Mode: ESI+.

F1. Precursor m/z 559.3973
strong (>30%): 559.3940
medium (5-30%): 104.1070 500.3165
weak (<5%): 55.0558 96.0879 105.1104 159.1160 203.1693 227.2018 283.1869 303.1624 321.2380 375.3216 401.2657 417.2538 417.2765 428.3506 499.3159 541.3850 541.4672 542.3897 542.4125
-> Precursor loses H2O to 541.3850. Low-mass fragments fit 104.1070 C5H14NO+. Possible markers: 104.1070 (choline). No formula scored well. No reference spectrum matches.

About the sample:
Source: Homo sapiens
Mass spectrometer: 6545 Q-TOF LC/MS
Study design: The study tests how chromatographic conditions affect compound identification in untargeted metabolomics of human samples. HILIC and reversed-phase LC were compared while varying injection volume, sample dilution, gradient length and iterative acquisition.
Project: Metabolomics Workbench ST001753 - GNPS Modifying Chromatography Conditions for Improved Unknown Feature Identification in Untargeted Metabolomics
Tags: GNPS
